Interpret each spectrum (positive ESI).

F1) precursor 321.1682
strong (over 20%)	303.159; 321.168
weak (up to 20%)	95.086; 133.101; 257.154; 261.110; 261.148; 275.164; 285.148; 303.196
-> Best ion formula, uncertain: C16H26NaO5+. This ion alone may not settle the call. Eluted at 7.6 min.
Peaks: m/z 321.168 C16H26NaO5+ (precursor); m/z 261.148 C16H21O3+ (loss of H5NaO2); m/z 261.110 C13H18NaO4+ (loss of C3H8O); m/z 133.101 C10H13+; m/z 95.086 C7H11+

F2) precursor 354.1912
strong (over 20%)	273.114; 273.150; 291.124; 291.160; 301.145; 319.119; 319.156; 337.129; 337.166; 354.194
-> C18H28NO6+; most likely C18H24O6 as [M+NH4]+. No structure assigned. Eluted at 5.3 min.

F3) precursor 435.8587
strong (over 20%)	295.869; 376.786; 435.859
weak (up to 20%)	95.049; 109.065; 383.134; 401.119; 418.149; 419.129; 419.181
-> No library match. Formula: undetermined. Neutral losses: C3H9N to 376.786. Fragments with one fitting formula: 109.065 C7H9O+, 95.049 C6H7O+. Eluted at 4.2 min.

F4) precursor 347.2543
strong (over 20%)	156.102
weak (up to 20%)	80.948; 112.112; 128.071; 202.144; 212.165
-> Best ion formula, uncertain: C17H35N2O5+. This ion alone may not settle the call. Eluted at 8.8 min.
Peaks: m/z 212.165 C12H22NO2+; m/z 156.102 C8H14NO2+; m/z 128.071 C6H10NO2+

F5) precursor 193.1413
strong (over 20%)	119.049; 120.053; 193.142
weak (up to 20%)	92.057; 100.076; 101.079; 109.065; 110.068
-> Composition C12H18NO+; not identified further. What was isolated is the M+1 isotope of that ion. Eluted at 8.0 min.

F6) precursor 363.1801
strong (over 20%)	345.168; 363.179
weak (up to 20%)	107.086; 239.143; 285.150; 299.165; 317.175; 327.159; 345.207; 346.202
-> C20H27O6+; most likely C20H26O6 as [M+H]+. No structure assigned. Eluted at 6.7 min.
Peaks: m/z 363.179 C20H27O6+ (precursor); m/z 327.159 C20H23O4+ (loss of 2 H2O); m/z 317.175 C19H25O4+ (loss of CH2O2); m/z 299.165 C19H23O3+ (loss of CH2O2 + H2O); m/z 239.143 C17H19O+; m/z 107.086 C8H11+

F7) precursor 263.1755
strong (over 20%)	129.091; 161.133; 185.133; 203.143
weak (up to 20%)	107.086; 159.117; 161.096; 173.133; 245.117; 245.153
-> Best ion formula, uncertain: C15H23N2O2+. This spectrum alone may not be enough to confirm it. Eluted at 7.4 min.
Peaks: m/z 203.143 C14H19O+ (loss of CH4N2O); m/z 185.133 C14H17+ (loss of CH6N2O2); m/z 173.133 C13H17+ (loss of C2H6N2O2); m/z 161.133 C12H17+; m/z 161.096 C11H13O+; m/z 159.117 C12H15+; m/z 129.091 C7H13O2+; m/z 107.086 C8H11+

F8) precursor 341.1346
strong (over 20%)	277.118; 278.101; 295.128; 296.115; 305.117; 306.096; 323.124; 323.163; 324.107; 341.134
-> Composition C15H21N2O7+; not identified further. Eluted at 2.4 min.

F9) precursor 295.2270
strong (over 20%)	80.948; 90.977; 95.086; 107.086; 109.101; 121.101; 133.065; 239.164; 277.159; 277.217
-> Composition C18H31O3+; not identified further. Eluted at 10.6 min.
Peaks: m/z 277.217 C18H29O2+ (loss of H2O); m/z 239.164 C14H23O3+ (loss of C4H8); m/z 133.065 C9H9O+; m/z 121.101 C9H13+; m/z 109.101 C8H13+; m/z 107.086 C8H11+; m/z 95.086 C7H11+

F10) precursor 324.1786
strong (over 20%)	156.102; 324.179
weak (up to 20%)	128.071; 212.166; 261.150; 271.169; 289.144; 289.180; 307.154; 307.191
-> Best ion formula, uncertain: C15H27NNaO5+. This ion alone may not settle the call. Eluted at 8.8 min.
Peaks: m/z 324.179 C15H27NNaO5+ (precursor); m/z 156.102 C8H14NO2+; m/z 128.071 C6H10NO2+

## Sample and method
Source given for the study: environmental samples
Instrument: Q Exactive
This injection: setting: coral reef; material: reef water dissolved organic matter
Dataset: Moorea2021 Diel PearlJam Recharge
